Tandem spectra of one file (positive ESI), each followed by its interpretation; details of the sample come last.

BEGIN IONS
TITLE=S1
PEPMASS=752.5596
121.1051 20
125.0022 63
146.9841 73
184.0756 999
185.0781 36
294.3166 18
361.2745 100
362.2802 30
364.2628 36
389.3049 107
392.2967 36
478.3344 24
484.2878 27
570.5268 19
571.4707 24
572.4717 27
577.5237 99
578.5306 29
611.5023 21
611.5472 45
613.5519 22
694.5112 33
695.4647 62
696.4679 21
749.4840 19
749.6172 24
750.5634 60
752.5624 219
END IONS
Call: Ion formula C43H79NO7P+; adduct and structure open. Class: Glycerophospholipids. A better scan would help confirm this. Elutes at 9.2 min.
Peak formulas, by exact mass: 752.5624: C43H79NO7P+ precursor; 611.5472: C41H71O3+; 577.5237: C37H69O4+; 389.3049: C25H41O3+; 361.2745: C23H37O3+; 146.9841: C4H4O4P+; 125.0022: C2H6O4P+

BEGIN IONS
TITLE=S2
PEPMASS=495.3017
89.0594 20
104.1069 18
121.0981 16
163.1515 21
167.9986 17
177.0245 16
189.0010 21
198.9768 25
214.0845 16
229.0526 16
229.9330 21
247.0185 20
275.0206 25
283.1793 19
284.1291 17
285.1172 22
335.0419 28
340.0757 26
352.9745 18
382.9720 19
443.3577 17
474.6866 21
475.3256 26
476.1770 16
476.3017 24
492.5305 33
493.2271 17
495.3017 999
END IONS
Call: Ion formula C29H45NaO3P+; adduct and structure open. This ion alone may not settle the call. Elutes at 9.3 min.

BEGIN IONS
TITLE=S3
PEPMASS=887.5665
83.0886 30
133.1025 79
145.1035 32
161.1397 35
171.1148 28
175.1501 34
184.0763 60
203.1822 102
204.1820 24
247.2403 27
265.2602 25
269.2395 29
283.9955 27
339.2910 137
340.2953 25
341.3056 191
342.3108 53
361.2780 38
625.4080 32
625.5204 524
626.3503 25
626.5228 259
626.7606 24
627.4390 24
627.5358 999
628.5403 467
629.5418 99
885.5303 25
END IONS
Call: Tentatively the lipid PI 38:4 (C47H83O13P, [M+H]+). Elutes at 9.3 min.
Peak formulas, by exact mass: 341.3056: C21H41O3+; 339.2910: C21H39O3+; 203.1822: C15H23+; 133.1025: C10H13+

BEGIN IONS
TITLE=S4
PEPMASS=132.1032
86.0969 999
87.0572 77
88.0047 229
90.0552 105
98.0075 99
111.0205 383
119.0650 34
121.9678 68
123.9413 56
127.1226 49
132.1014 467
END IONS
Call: [M+H]+ of C6H13NO2; a weak lead is Leucine, CC(C)CC(N)C(=O)O or something close to it. Class: Carboxylic acids and derivatives. A better scan would help confirm this. Elutes at 9.3 min.
Structure candidates for C6H13NO2 [M+H]+, most likely first: Leucine, CC(C)CC(N)C(=O)O, p=0.55; Isoleucine, CCC(C)C(N)C(=O)O, p=0.10; none of these, p=0.35
Peak formulas, by exact mass: 132.1014: C6H14NO2+ precursor; 90.0552: C3H8NO2+ (C3H6 lost); 86.0969: C5H12N+ (CH2O2 lost)

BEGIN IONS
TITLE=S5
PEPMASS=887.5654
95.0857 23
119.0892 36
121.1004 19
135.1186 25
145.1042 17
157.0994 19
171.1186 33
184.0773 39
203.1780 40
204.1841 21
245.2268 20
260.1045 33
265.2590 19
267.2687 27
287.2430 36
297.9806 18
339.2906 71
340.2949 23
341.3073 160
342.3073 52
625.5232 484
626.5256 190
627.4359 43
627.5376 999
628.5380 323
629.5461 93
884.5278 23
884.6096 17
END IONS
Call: Tentatively the lipid PI 38:4 (C47H83O13P, [M+H]+). Elutes at 9.3 min.
Peak formulas, by exact mass: 341.3073: C21H41O3+; 339.2906: C21H39O3+

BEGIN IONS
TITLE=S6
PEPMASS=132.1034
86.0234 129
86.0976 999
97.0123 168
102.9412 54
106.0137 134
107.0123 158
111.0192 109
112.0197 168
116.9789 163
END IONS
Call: Tentative composition C6H14NO2+. A better scan would help confirm this. Elutes at 9.3 min.

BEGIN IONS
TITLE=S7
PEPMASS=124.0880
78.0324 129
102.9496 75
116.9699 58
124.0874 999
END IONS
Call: Tentative composition C6H10N3+. A better scan would help confirm this. Elutes at 9.4 min.

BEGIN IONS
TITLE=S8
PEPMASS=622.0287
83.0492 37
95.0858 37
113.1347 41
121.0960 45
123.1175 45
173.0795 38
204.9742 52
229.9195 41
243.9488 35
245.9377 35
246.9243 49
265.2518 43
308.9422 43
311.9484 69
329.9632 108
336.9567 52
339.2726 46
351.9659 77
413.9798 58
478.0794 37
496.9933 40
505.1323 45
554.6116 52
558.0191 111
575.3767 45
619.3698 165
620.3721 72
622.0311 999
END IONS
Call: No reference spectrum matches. Formula: undetermined. Neutral losses: CH2O2 + H2O to 558.0191. By mass alone: 113.1347 C8H17+. Elutes at 9.4 min.

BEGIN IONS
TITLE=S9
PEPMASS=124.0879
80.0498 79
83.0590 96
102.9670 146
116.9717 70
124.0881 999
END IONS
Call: Tentative composition C6H10N3+. A better scan would help confirm this. Elutes at 9.5 min.

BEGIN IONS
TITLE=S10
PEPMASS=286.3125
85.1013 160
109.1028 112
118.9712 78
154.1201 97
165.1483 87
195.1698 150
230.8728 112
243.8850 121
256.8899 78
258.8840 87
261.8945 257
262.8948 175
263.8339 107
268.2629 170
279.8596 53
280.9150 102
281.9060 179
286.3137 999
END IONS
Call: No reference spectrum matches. Formula: undetermined. By mass alone: 85.1013 C6H13+. Elutes at 9.7 min.

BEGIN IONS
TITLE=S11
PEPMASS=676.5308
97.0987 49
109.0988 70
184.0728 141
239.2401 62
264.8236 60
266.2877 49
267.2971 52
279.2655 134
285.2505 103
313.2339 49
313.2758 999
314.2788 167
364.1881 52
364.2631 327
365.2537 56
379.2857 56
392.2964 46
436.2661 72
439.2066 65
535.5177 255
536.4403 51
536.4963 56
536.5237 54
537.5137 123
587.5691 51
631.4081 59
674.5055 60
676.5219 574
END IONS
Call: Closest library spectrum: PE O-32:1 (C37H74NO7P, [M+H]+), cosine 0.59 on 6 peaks; too weak to name it. Formula: undetermined. Neutral losses: C2H8NO4P to 535.5177. Elutes at 9.7 min.

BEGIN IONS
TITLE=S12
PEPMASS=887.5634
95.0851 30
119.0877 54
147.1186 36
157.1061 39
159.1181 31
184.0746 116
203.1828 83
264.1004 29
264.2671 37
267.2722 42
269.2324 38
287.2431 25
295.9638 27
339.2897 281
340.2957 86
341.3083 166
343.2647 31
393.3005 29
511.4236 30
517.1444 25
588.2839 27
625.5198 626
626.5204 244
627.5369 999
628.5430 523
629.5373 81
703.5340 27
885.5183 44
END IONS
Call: Tentatively the lipid PI 38:4 (C47H83O13P, [M+H]+). Elutes at 9.9 min.
Peak formulas, by exact mass: 341.3083: C21H41O3+; 339.2897: C21H39O3+; 267.2722: C18H35O+; 203.1828: C15H23+; 119.0877: C9H11+

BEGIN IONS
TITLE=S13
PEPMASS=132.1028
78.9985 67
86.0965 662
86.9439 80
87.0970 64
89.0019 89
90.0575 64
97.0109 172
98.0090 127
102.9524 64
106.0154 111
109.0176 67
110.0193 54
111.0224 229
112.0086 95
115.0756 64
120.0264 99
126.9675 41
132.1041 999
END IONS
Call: [M+H]+ of C6H13NO2; a weak lead is Leucine, CC(C)CC(N)C(=O)O or something close to it. Elutes at 9.9 min.

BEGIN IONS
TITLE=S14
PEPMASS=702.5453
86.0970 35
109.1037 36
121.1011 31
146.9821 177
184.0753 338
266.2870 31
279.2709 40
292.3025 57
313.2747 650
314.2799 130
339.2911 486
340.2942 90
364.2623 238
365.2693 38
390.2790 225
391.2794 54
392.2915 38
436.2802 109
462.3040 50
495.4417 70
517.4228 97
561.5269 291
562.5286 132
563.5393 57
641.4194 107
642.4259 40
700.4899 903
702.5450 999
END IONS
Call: Ion formula C39H77NO7P+; adduct and structure open. Class: Glycerophospholipids. Elutes at 10.0 min.
Peak formulas, by exact mass: 702.5450: C39H77NO7P+ precursor; 561.5269: C37H69O3+; 495.4417: C31H59O4+; 462.3040: C23H45NO6P+; 436.2802: C21H43NO6P+; 392.2915: C20H43NO4P+; 390.2790: C20H41NO4P+; 365.2693: C22H37O4+; 339.2911: C21H39O3+; 313.2747: C19H37O3+; 292.3025: C20H38N+; 279.2709: C19H35O+

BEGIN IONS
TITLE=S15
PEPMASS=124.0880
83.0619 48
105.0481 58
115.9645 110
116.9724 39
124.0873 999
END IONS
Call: Ion formula C6H10N3+; adduct and structure open. A better scan would help confirm this. Elutes at 10.1 min.

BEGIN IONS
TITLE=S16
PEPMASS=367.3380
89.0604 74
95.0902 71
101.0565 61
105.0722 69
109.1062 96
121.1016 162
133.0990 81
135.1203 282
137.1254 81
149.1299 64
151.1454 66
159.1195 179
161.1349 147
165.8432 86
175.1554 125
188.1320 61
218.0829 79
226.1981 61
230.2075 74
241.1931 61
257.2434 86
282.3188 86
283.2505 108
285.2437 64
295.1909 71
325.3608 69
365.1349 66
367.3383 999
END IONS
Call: Tentative composition C27H43+. A better scan would help confirm this. Elutes at 10.3 min.

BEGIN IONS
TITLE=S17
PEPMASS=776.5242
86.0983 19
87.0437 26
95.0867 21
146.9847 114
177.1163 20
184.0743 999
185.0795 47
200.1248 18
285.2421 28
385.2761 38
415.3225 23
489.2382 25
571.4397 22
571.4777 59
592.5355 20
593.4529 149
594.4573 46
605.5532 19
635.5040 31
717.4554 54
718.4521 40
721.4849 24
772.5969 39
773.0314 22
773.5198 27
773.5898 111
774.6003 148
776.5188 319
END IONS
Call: Tentative composition C44H75NO8P+. A better scan would help confirm this. Elutes at 10.3 min.
Peak formulas, by exact mass: 776.5188: C44H75NO8P+ precursor; 718.4521: C40H65NO8P+ (C4H10 lost); 717.4554: C41H66O8P+ (C3H9N lost); 571.4777: C37H63O4+; 184.0743: C5H15NO4P+; 146.9847: C4H4O4P+

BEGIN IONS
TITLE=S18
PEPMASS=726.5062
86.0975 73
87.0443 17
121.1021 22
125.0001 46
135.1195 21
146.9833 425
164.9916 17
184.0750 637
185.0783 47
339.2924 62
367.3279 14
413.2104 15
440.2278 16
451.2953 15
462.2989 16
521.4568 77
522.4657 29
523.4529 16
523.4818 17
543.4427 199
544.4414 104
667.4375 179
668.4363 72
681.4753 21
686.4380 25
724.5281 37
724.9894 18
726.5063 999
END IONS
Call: Tentatively the lipid PC 32:4 (C40H72NO8P, [M+H]+). A better scan would help confirm this. Elutes at 10.4 min.
Peak formulas, by exact mass: 726.5063: C40H73NO8P+ precursor; 668.4363: C36H63NO8P+ (C4H10 lost); 667.4375: C37H64O8P+ (C3H9N lost); 544.4414: C34H58NO4+; 543.4427: C35H59O4+; 339.2924: C21H39O3+; 125.0001: C2H6O4P+; 86.0975: C5H12N+

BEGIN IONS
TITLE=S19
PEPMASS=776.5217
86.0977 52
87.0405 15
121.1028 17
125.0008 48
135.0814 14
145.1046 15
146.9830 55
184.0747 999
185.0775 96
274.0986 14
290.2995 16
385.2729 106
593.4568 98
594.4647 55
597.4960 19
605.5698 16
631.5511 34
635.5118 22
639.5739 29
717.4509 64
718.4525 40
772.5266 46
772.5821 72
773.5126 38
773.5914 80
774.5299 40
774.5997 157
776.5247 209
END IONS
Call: Tentative composition C44H75NO8P+. A better scan would help confirm this. Elutes at 10.4 min.
Peak formulas, by exact mass: 776.5247: C44H75NO8P+ precursor; 718.4525: C40H65NO8P+ (C4H10 lost); 717.4509: C41H66O8P+ (C3H9N lost); 184.0747: C5H15NO4P+; 125.0008: C2H6O4P+; 86.0977: C5H12N+

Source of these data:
Species: Mus musculus
Instrument: Bruker impact HD (Q-TOF)
Time: embryonic day 17.5
Material: fetal brain
Dataset: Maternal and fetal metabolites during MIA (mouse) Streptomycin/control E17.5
Keywords: microbiome, fetomaternal, pregnancy, antibiotics
